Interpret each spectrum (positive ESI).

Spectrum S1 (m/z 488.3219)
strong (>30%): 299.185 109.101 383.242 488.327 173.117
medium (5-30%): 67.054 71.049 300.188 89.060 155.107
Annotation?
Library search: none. Candidate ion formulas, none certain: C25H46NO8+ 0.70. If C25H46NO8+: assigned ions: 383.242 C21H35O6+, 299.185 C16H27O5+, 173.117 C9H17O3+, 155.107 C9H15O2+, 109.101 C8H13+, 89.060 C4H9O2+, 71.049 C4H7O+, 67.054 C5H7+. Observed at 7.0 min.

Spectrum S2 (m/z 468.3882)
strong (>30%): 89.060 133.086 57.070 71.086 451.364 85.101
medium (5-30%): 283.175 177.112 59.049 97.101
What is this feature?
[M+NH4]+ of C24H50O7; a weak lead is Hexaethylene glycol monododecyl ether, CCCCCCCCCCCCOCCOCCOCCOCCOCCOCCO or something close to it. Class: Organooxygen compounds. Observed at 7.0 min.
Peak assignments: 57.070 = C4H9+; 59.049 = C3H7O+; 71.086 = C5H11+; 85.101 = C6H13+; 97.101 = C7H13+; 283.175 = C12H27O7+; 451.364 = C24H51O7+ loss of NH3
Ranked candidates for C24H50O7 [M+NH4]+: Hexaethylene glycol monododecyl ether, CCCCCCCCCCCCOCCOCCOCCOCCOCCOCCO: 0.56; none of these: 0.44

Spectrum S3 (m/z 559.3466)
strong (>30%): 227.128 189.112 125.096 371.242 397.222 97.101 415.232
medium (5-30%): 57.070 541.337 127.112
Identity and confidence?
Ion formula probably C29H51O10+. Observed at 7.0 min.
Peak assignments: 57.070 = C4H9+; 97.101 = C7H13+; 125.096 = C8H13O+; 127.112 = C8H15O+; 189.112 = C9H17O4+; 227.128 = C12H19O4+; 371.242 = C20H35O6+; 397.222 = C21H33O7+; 415.232 = C21H35O8+; 541.337 = C29H49O9+ loss of H2O

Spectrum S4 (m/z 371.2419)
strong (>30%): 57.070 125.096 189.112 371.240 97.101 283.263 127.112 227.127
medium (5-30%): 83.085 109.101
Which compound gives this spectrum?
Ion formula probably C20H35O6+. Observed at 7.0 min.
Peak assignments: 57.070 = C4H9+; 83.085 = C6H11+; 97.101 = C7H13+; 109.101 = C8H13+; 125.096 = C8H13O+; 127.112 = C8H15O+; 189.112 = C9H17O4+; 227.127 = C12H19O4+; 283.263 = C18H35O2+ loss of C2O4; 371.240 = C20H35O6+ (precursor)

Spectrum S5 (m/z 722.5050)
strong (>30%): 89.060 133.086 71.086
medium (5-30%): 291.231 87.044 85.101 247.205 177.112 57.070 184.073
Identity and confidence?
[M+NH4]+ of C37H68O12; a weak lead is CCCCCCCCCc1ccc(OCCOCCOCCOCCOCCOCCOCCOCCOCCOCCOCCO)cc1 or something close to it. Class: Phenol ethers. Observed at 7.0 min.
Peak assignments: 57.070 = C4H9+; 71.086 = C5H11+; 85.101 = C6H13+; 87.044 = C4H7O2+; 89.060 = C4H9O2+; 133.086 = C6H13O3+; 177.112 = C8H17O4+; 184.073 = C9H12O4+•; 247.205 = C17H27O+; 291.231 = C19H31O2+
Ranked candidates for C37H68O12 [M+NH4]+: CCCCCCCCCc1ccc(OCCOCCOCCOCCOCCOCCOCCOCCOCCOCCOCCO)cc1: 0.37; CCCCCCC(C)(C)c1ccc(OCCOCCOCCOCCOCCOCCOCCOCCOCCOCCOCCO)cc1: 0.11; CCC(C)CCC(CC)c1ccc(OCCOCCOCCOCCOCCOCCOCCOCCOCCOCCOCCO)cc1: 0.06; none of these: 0.46

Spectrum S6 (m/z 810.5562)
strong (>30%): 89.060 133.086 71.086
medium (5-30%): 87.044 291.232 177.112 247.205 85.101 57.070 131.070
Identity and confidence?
[M+NH4]+ of C41H76O14; a weak lead is CCCCCCCCCc1ccc(OCCOCCOCCOCCOCCOCCOCCOCCOCCOCCOCCOCCOCCO)cc1 or something close to it. Observed at 7.0 min.
Peak assignments: 57.070 = C4H9+; 71.086 = C5H11+; 85.101 = C6H13+; 87.044 = C4H7O2+; 89.060 = C4H9O2+; 131.070 = C6H11O3+; 133.086 = C6H13O3+; 177.112 = C8H17O4+; 247.205 = C17H27O+; 291.232 = C19H31O2+
Ranked candidates for C41H76O14 [M+NH4]+: CCCCCCCCCc1ccc(OCCOCCOCCOCCOCCOCCOCCOCCOCCOCCOCCOCCOCCO)cc1: 0.23; CCCCCCC(C)(C)c1ccc(OCCOCCOCCOCCOCCOCCOCCOCCOCCOCCOCCOCCOCCO)cc1: 0.05; CCC(C)CCC(CC)c1ccc(OCCOCCOCCOCCOCCOCCOCCOCCOCCOCCOCCOCCOCCO)cc1: 0.05; CCCCCC(C)(CC)c1ccc(OCCOCCOCCOCCOCCOCCOCCOCCOCCOCCOCCOCCOCCO)cc1: 0.03; none of these: 0.64

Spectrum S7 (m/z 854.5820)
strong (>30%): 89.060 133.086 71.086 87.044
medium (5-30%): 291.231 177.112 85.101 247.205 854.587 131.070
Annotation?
[M+NH4]+ of C43H80O15; a weak lead is CCCCCCCCCc1ccc(OCCOCCOCCOCCOCCOCCOCCOCCOCCOCCOCCOCCOCCOCCO)cc1 or something close to it. Observed at 7.0 min.
Peak assignments: 71.086 = C5H11+; 85.101 = C6H13+; 87.044 = C4H7O2+; 89.060 = C4H9O2+; 131.070 = C6H11O3+; 133.086 = C6H13O3+; 177.112 = C8H17O4+; 247.205 = C17H27O+; 291.231 = C19H31O2+; 854.587 = C43H84NO15+ (precursor)
Ranked candidates for C43H80O15 [M+NH4]+: CCCCCCCCCc1ccc(OCCOCCOCCOCCOCCOCCOCCOCCOCCOCCOCCOCCOCCOCCO)cc1: 0.33; CCC(C)CCC(CC)c1ccc(OCCOCCOCCOCCOCCOCCOCCOCCOCCOCCOCCOCCOCCOCCO)cc1: 0.06; CCCCCCC(C)(C)c1ccc(OCCOCCOCCOCCOCCOCCOCCOCCOCCOCCOCCOCCOCCOCCO)cc1: 0.04; none of these: 0.57

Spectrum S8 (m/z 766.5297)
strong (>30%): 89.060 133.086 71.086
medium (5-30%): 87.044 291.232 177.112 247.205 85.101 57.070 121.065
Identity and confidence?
[M+NH4]+ of C39H72O13; a weak lead is CCCCCCCCCc1ccc(OCCOCCOCCOCCOCCOCCOCCOCCOCCOCCOCCOCCO)cc1 or something close to it. Observed at 7.0 min.
Peak assignments: 57.070 = C4H9+; 71.086 = C5H11+; 85.101 = C6H13+; 87.044 = C4H7O2+; 89.060 = C4H9O2+; 121.065 = C8H9O+; 133.086 = C6H13O3+; 177.112 = C8H17O4+; 247.205 = C17H27O+; 291.232 = C19H31O2+
Ranked candidates for C39H72O13 [M+NH4]+: CCCCCCCCCc1ccc(OCCOCCOCCOCCOCCOCCOCCOCCOCCOCCOCCOCCO)cc1: 0.33; CCCCCCC(C)(C)c1ccc(OCCOCCOCCOCCOCCOCCOCCOCCOCCOCCOCCOCCO)cc1: 0.04; none of these: 0.63

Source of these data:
Source given for the study: built environment
MS platform: Q Exactive
Material: metal surface swab
Method: C18 positive ESI Q Exactive Plus
Extract: 50% ethanol
Setting: research building
Surface location: garbage_can
Study: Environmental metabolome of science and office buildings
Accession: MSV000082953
